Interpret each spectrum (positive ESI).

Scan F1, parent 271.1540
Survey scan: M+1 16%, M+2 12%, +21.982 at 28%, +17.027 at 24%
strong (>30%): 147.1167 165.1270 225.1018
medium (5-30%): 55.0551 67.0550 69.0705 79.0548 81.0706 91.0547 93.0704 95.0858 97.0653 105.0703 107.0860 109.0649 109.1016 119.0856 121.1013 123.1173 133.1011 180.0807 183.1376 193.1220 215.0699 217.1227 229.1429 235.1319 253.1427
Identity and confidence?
Composition C14H23O5+; not identified further. Observed at 3.8 min. Energy setting: 40.

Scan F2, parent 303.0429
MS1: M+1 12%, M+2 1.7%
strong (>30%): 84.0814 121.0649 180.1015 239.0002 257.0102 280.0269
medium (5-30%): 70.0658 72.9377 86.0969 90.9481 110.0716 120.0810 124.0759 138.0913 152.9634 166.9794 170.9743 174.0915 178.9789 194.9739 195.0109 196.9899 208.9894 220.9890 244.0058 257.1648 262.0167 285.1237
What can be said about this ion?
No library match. No formula scored well. By mass alone: 121.0649 C8H9O+, 86.0969 C5H12N+, 84.0814 C5H10N+, 70.0658 C4H8N+. Commonly read as 84.0814 (lysine or pipecolate immonium), though other structures fit. Observed at 3.2 min. Energy setting: 40.

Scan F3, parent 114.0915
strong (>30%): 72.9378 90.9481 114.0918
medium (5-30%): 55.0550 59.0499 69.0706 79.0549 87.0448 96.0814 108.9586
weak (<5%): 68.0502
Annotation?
Best ion formula, uncertain: C6H12NO+. Some main peaks are unassigned, so the spectrum may be mixed. The spectrum may be mixed. Observed at 3.4 min. Energy setting: 40.

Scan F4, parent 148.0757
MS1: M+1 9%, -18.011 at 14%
strong (>30%): 106.0655 [C7H8N+] 148.0756 [precursor]
medium (5-30%): 65.0394 [C5H5+] 94.0658 [C6H8N+] 103.0549 [C8H7+] 120.0811 [C8H10N+] 121.0287 130.0654 [C9H8N+]
weak (<5%): 55.0186 [C3H3O+] 60.0816 79.0549 [C6H7+] 93.0340 [C6H5O+] 93.0703 [C7H9+] 111.0443 121.0400
Which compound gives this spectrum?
Tentatively O=C1CCc2ccccc2N1 or a related isomer (C9H9NO, [M+H]+). Likely class: Quinolines and derivatives. Observed at 3.5 min. Energy setting: 40.
Possible structures for C9H9NO [M+H]+ (probability): O=C1CCc2ccccc2N1 0.48 | none of these 0.52

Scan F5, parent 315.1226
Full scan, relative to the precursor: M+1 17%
strong (>30%): 107.0496 [C7H7O+] 123.0442 [C7H7O2+] 133.0649 [C9H9O+] 149.0597 [C9H9O2+] 297.1126 [C18H17O4+]
medium (5-30%): 67.0551 [C5H7+] 79.0550 [C6H7+] 81.0705 [C6H9+] 91.0548 [C7H7+] 93.0704 [C7H9+] 95.0495 [C6H7O+] 95.0861 [C7H11+] 105.0702 [C8H9+] 121.0652 [C8H9O+] 145.0653 [C10H9O+] 145.1013 [C11H13+] 161.0602 [C10H9O2+] 165.0544 [C9H9O3+] 279.1016 [C18H15O3+] 297.1858 297.2206 315.1243 [precursor]
weak (<5%): 119.0858 [C9H11+] 131.0858 [C10H11+] 133.1015 [C10H13+] 137.0603 [C8H9O2+] 159.1165 [C12H15+] 297.0847
What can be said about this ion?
Ion C18H19O5+, likely [M+H]+ of C18H18O5; structure open. Likely class: Furanoid lignans. Observed at 3.7 min. Energy setting: 40.
Possible structures for C18H18O5 [M+H]+ (probability): 4-Hydroxyenterolactone, O=C1OCC(Cc2cccc(O)c2)C1Cc1ccc(O)c(O)c1 0.23 | 4'-Hydroxyenterolactone, O=C1OCC(Cc2ccc(O)c(O)c2)C1Cc1cccc(O)c1 0.20 | 5-Hydroxyenterolactone, O=C1OCC(Cc2cccc(O)c2)C1Cc1cc(O)cc(O)c1 0.06 | 2'-Hydroxyenterolactone, O=C1OCC(Cc2cccc(O)c2O)C1Cc1cccc(O)c1 0.05 | none of these 0.46

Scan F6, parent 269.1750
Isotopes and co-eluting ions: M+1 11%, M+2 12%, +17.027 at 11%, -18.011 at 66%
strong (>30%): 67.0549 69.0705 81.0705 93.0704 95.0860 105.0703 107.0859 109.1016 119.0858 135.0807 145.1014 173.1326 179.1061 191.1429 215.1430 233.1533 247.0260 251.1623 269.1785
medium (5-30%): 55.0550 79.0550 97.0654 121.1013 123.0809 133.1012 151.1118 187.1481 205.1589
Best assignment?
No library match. No formula scored well. Precursor loses 3 H2O to 215.1430, CH2O2 + H2O to 205.1589. By mass alone: 135.0807 C9H11O+, 133.1012 C10H13+, 123.0809 C8H11O+, 121.1013 C9H13+, 119.0858 C9H11+, 109.1016 C8H13+, 107.0859 C8H11+, 105.0703 C8H9+, 97.0654 C6H9O+, 95.0860 C7H11+, 93.0704 C7H9+, 81.0705 C6H9+, 79.0550 C6H7+, 69.0705 C5H9+, 67.0549 C5H7+, 55.0550 C4H7+. Observed at 3.1 min. Energy setting: 40.

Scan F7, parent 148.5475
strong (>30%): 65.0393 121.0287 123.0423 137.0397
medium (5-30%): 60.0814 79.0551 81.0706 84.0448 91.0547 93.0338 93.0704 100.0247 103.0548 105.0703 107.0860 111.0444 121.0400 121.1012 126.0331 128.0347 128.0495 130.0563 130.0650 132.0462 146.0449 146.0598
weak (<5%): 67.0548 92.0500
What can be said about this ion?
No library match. No formula scored well. The spectrum may be mixed. Observed at 2.9 min. Energy setting: 40.

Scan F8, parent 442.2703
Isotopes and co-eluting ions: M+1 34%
strong (>30%): 72.0815 [C4H10N+] 107.0495 [C7H7O+] 206.1171 442.2712 [precursor]
medium (5-30%): 70.0657 [C4H8N+] 84.0813 [C5H10N+] 86.0968 [C5H12N+] 100.0762 [C5H10NO+] 112.1126 [C7H14N+] 149.0596 [C9H9O2+] 205.1338 [C12H17N2O+] 220.1330 [C13H18NO2+] 276.2069 [C16H26N3O+] 277.1910 [C16H25N2O2+] 294.2166 425.2438 [C25H33N2O4+]
What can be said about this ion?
Ion C25H36N3O4+, likely [M+H]+ of C25H35N3O4; structure open. Likely class: Phenols. Observed at 2.7 min. Energy setting: 40.
Possible structures for C25H35N3O4 [M+H]+ (probability): NCCCCN(CCCNC(=O)CCc1ccc(O)cc1)C(=O)CCc1ccc(O)cc1 (in silico) 0.17 | O=C(CCc1ccc(O)cc1)NCCCCNCCCNC(=O)CCc1ccc(O)cc1 (in silico) 0.03 | none of these 0.80

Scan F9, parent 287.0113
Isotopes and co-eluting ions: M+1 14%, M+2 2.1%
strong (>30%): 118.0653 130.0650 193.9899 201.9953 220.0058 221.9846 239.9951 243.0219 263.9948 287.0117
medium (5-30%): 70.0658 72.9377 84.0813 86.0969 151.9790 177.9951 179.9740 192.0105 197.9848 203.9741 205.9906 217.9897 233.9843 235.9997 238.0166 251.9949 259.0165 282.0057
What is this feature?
Probably not a sample metabolite as such: iron adduct ion, FeC12H11N2O3+. Observed at 2.9 min. Energy setting: 40.

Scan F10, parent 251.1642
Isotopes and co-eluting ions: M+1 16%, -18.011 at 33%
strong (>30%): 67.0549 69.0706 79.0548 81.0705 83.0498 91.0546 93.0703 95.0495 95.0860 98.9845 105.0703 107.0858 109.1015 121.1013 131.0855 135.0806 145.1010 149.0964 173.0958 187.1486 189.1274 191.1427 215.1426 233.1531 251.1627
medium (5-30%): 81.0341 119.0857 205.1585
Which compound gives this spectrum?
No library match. No formula scored well. Precursor loses 2 H2O to 215.1426, CH2O2 to 205.1585, C2H4O2 to 191.1427, CH2O2 + H2O to 187.1486. By mass alone: 149.0964 C10H13O+, 135.0806 C9H11O+, 131.0855 C10H11+, 121.1013 C9H13+, 119.0857 C9H11+, 109.1015 C8H13+, 107.0858 C8H11+, 105.0703 C8H9+, 95.0860 C7H11+, 95.0495 C6H7O+, 93.0703 C7H9+, 91.0546 C7H7+, 83.0498 C5H7O+, 81.0705 C6H9+, 81.0341 C5H5O+, 79.0548 C6H7+, 69.0706 C5H9+, 67.0549 C5H7+. Commonly read as 91.0546 (benzyl or tropylium), though other structures fit. Observed at 3.7 min. Energy setting: 40.

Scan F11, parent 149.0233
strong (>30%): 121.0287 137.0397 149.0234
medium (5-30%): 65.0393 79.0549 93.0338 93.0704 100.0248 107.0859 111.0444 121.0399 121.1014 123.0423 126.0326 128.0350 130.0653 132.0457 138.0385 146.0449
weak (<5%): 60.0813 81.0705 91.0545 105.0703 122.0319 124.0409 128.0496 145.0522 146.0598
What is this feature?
Composition C8H5O3+; not identified further. Possibly formed in the source. The spectrum may be mixed. Observed at 2.9 min. Energy setting: 40.

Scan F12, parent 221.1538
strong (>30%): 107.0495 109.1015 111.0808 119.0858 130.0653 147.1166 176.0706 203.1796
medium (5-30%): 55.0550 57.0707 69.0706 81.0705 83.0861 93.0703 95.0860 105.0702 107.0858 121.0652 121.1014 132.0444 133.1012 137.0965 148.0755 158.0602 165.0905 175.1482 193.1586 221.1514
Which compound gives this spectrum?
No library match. No formula scored well. By mass alone: 137.0965 C9H13O+, 133.1012 C10H13+, 121.1014 C9H13+, 121.0652 C8H9O+, 119.0858 C9H11+, 111.0808 C7H11O+, 109.1015 C8H13+, 107.0858 C8H11+, 107.0495 C7H7O+, 105.0702 C8H9+, 95.0860 C7H11+, 93.0703 C7H9+, 83.0861 C6H11+, 81.0705 C6H9+, 69.0706 C5H9+, 57.0707 C4H9+, 55.0550 C4H7+. The spectrum may be mixed. Observed at 2.8 min. Energy setting: 40.

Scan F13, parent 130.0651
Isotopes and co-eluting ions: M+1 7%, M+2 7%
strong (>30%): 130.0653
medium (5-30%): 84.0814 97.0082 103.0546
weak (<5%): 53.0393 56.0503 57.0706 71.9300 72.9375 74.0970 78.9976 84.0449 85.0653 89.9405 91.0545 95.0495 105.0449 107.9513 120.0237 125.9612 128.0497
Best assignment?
Composition C9H8N+; not identified further. Observed at 3.7 min. Energy setting: 40.

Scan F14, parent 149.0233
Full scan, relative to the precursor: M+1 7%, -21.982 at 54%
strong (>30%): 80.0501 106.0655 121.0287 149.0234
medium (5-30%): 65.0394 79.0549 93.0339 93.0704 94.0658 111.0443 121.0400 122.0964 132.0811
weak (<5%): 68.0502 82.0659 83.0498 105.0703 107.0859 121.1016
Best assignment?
Composition C8H5O3+; not identified further. Possibly formed in the source. Observed at 3.6 min. Energy setting: 40.

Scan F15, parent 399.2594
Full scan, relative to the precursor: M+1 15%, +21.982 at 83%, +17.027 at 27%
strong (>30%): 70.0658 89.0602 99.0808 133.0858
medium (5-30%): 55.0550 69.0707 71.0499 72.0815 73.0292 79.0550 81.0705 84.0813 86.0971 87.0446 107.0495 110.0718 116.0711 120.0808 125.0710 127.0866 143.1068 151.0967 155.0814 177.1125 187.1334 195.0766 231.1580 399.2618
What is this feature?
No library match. Ranked ion formulas (unconfirmed): C19H35N4O5+ (100% of fragment height). By mass alone: 143.1068 C8H15O2+, 120.0808 C8H10N+, 116.0711 C5H10NO2+, 110.0718 C5H8N3+, 107.0495 C7H7O+, 99.0808 C6H11O+, 89.0602 C4H9O2+, 87.0446 C4H7O2+, 86.0971 C5H12N+, 84.0813 C5H10N+, 81.0705 C6H9+, 79.0550 C6H7+, 73.0292 C3H5O2+, 72.0815 C4H10N+, 71.0499 C4H7O+, 70.0658 C4H8N+, 69.0707 C5H9+, 55.0550 C4H7+. Commonly read as 89.0602 (polyethylene glycol unit), 86.0971 (leucine or isoleucine immonium), 84.0813 (lysine or pipecolate immonium), though other structures fit. Observed at 3.1 min. Energy setting: 40.

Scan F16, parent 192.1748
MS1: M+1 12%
strong (>30%): 133.1011 [C10H13+] 192.1744 [precursor]
medium (5-30%): 58.0659 [C3H8N+] 91.0549 [C7H7+] 105.0702 [C8H9+] 131.0856 133.0652 146.0602 147.1165 [C11H15+] 150.1280 [C10H16N+] 175.1117
weak (<5%): 79.0549 [C6H7+] 93.0703 [C7H9+] 119.0857 [C9H11+]
What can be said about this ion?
Best ion formula, uncertain: C13H22N+. The call may need more than this one scan. Observed at 2.7 min. Energy setting: 40.

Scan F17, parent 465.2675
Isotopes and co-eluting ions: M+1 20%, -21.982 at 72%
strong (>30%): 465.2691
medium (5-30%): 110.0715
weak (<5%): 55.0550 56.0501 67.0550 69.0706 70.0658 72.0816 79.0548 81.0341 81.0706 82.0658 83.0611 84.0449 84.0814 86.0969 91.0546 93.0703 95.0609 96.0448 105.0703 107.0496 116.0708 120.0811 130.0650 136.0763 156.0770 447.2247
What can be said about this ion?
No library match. No formula scored well. By mass alone: 156.0770 C6H10N3O2+, 136.0763 C8H10NO+, 130.0650 C9H8N+, 120.0811 C8H10N+, 116.0708 C5H10NO2+, 110.0715 C5H8N3+, 107.0496 C7H7O+, 105.0703 C8H9+, 96.0448 C5H6NO+, 95.0609 C5H7N2+, 93.0703 C7H9+, 91.0546 C7H7+, 86.0969 C5H12N+, 84.0814 C5H10N+, 84.0449 C4H6NO+, 83.0611 C4H7N2+, 82.0658 C5H8N+, 81.0706 C6H9+, 81.0341 C5H5O+, 79.0548 C6H7+, 72.0816 C4H10N+, 70.0658 C4H8N+, 69.0706 C5H9+, 67.0550 C5H7+, 56.0501 C3H6N+, 55.0550 C4H7+. Commonly read as 120.0811 (phenylalanine immonium), 110.0715 (histidine immonium), 86.0969 (leucine or isoleucine immonium), though other structures fit. Observed at 3.2 min. Energy setting: 40.

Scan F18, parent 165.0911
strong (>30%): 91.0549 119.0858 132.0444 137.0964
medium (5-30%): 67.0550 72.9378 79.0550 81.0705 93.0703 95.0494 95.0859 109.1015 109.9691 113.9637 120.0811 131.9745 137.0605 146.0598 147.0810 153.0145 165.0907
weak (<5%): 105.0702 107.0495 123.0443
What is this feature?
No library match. No formula scored well. Precursor loses CO to 137.0964, CH2O2 to 119.0858. By mass alone: 137.0964 C9H13O+, 137.0605 C8H9O2+, 120.0811 C8H10N+, 119.0858 C9H11+, 109.1015 C8H13+, 95.0859 C7H11+, 95.0494 C6H7O+, 93.0703 C7H9+, 91.0549 C7H7+, 81.0705 C6H9+, 79.0550 C6H7+, 67.0550 C5H7+. Commonly read as 120.0811 (phenylalanine immonium), 91.0549 (benzyl or tropylium), though other structures fit. The spectrum may be mixed. Observed at 3.0 min. Energy setting: 40.

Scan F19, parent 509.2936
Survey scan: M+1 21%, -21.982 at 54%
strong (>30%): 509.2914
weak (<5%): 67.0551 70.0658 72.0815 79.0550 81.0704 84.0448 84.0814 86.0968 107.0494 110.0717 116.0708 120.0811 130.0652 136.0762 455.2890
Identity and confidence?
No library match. No formula scored well. By mass alone: 136.0762 C8H10NO+, 130.0652 C9H8N+, 120.0811 C8H10N+, 116.0708 C5H10NO2+, 110.0717 C5H8N3+, 107.0494 C7H7O+, 86.0968 C5H12N+, 84.0814 C5H10N+, 84.0448 C4H6NO+, 81.0704 C6H9+, 79.0550 C6H7+, 72.0815 C4H10N+, 70.0658 C4H8N+, 67.0551 C5H7+. Commonly read as 120.0811 (phenylalanine immonium), 110.0717 (histidine immonium), 86.0968 (leucine or isoleucine immonium), though other structures fit. Observed at 3.3 min. Energy setting: 40.

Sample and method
Organism: Mus musculus
Instrument: ABI Sciex 5600 TripleTOF
Study design: Ovariectomized mice were given irisin or saline, with sham-operated mice as controls, to test effects on bone repair and gut protection. Fecal metabolomics was run on mice.
Material: Feces
Treatment: ovariectomy plus saline injection
Sample: chromatography: Reversed phase; ACQUITY UPLC BEH C18 (100 x 2.1mm,1.7um); sample source: feces
Data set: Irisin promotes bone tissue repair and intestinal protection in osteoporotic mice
